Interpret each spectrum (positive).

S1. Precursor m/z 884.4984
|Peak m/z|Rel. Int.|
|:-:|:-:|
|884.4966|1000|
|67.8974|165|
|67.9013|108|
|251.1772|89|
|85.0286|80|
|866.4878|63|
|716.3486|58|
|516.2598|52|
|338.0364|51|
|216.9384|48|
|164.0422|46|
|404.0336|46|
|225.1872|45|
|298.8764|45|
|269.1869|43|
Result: Best ion formula, uncertain: C45H74NO16+. RT 8.0 min.

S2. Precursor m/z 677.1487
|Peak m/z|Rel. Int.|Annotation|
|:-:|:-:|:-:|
|163.0385|1000|C9H7O3+|
|295.0594|314|C17H11O5+|
|677.1473|226|C34H29O15+ precursor|
|319.0806|185|C16H15O7+|
|313.0703|124|C17H13O6+|
|497.1057|103|C25H21O11+|
|269.0799|85|C16H13O4+|
|341.0651|83|C18H13O7+|
|251.0695|76|C16H11O3+|
|631.1401|74||
|451.0977|60||
|323.0532|48||
|337.0902|37||
|233.0583|31||
|277.0494|29||
|659.1355|28||
Result: Best ion formula, uncertain: C34H29O15+. Confidence 0.73. RT 8.1 min.

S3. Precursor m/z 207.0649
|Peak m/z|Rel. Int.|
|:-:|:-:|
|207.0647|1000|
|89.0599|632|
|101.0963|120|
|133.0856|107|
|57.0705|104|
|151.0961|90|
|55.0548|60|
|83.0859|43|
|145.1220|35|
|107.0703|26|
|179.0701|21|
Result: Best ion formula, uncertain: C11H11O4+. This scan alone may not settle the call. RT 8.2 min.

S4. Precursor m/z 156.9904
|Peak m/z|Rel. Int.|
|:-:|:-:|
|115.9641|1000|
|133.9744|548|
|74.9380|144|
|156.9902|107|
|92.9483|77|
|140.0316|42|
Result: Reads as inorganic or metal-containing ion. Confidence 0.80. RT 8.2 min.

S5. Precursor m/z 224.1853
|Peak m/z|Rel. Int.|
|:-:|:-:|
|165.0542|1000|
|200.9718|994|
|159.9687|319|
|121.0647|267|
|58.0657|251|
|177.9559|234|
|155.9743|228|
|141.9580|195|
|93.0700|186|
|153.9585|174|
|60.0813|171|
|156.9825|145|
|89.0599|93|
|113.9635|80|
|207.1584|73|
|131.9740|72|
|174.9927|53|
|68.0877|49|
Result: Best ion formula, uncertain: C10H26NO4+. RT 8.2 min.

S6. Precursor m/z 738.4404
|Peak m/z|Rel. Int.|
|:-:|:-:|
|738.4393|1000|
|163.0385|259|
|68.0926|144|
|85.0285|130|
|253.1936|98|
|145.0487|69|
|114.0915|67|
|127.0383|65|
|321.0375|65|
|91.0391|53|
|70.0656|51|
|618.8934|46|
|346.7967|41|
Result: Small ions: 127.0383 C6H7O3+, 114.0915 C6H12NO+, 91.0391 C3H7O3+, 85.0285 C4H5O2+. RT 8.3 min.

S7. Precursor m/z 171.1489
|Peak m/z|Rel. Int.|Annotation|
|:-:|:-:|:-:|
|171.1487|1000|C9H19N2O+ precursor|
|89.0712|415|C3H9N2O+ (C6H10 lost)|
|72.0448|177|C3H6NO+ (C6H13N lost)|
|148.0180|65||
|148.9766|56||
|130.0075|38||
|83.0858|32|C6H11+ (C3H8N2O lost)|
|147.9697|22||
|130.9660|22||
|120.0237|13||
|153.9817|13||
|129.9583|11||
|72.9376|11||
|90.9480|9||
Result: Tentatively 3-Cyclohexyl-1,1-dimethylurea, CN(C)C(=O)NC1CCCCC1 (C9H18N2O, [M+H]+). Confidence 0.57. RT 8.3 min.
Ranked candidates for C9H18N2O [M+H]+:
3-Cyclohexyl-1,1-dimethylurea, CN(C)C(=O)NC1CCCCC1 57%
something else 43%

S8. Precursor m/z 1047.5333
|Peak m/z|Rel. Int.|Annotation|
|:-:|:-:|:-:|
|1047.5338|1000|C51H83O22+ precursor|
|85.0287|716|C4H5O2+|
|415.3193|663|C27H43O3+|
|253.1944|491|C19H25+|
|271.2049|442|C19H27O+|
|129.0544|408|C6H9O3+|
|397.3090|187|C27H41O2+|
|577.3724|182|C33H53O8+|
|885.4813|162|C45H73O17+|
|147.0647|150|C6H11O4+|
|723.4280|116|C39H63O12+|
|309.1169|112|C12H21O9+|
|115.0754|106|C6H11O2+|
|167.1062|105|C10H15O2+|
|145.0492|104|C6H9O4+|
|109.0648|89|C7H9O+|
|127.0387|87|C6H7O3+|
|97.0286|74|C5H5O2+|
Result: C51H83O22+; most likely C51H84O23 as [M+H-H2O]+. No structure assigned. Confidence 0.92. RT 8.5 min.
Ranked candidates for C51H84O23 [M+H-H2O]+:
CC(CCC1(O)OC2CC3C4CC=C5CC(OC6OC(COC7OC(CO)C(O)C(O)C7O)C(O)C(O)C6OC6OC(C)C(O)C(O)C6O)CCC5(C)C4CCC3(C)C2C1C)COC1OC(CO)C(O)C(O)C1O 7%
Protodeltonin, CC(CCC1(O)OC2CC3C4CC=C5CC(OC6OC(CO)C(OC7OC(CO)C(O)C(O)C7O)C(O)C6OC6OC(C)C(O)C(O)C6O)CCC5(C)C4CCC3(C)C2C1C)COC1OC(CO)C(O)C(O)C1O 4%
something else 89%

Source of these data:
Organism or sample type: Solanum
Acquired on: Q Exactive Plus
Preparation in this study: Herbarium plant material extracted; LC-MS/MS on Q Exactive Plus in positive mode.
Method: positive mode, Q Exactive Plus
Material: herbarium plant specimen
Project: RFA Herbarium Solanum samples 2018
MassIVE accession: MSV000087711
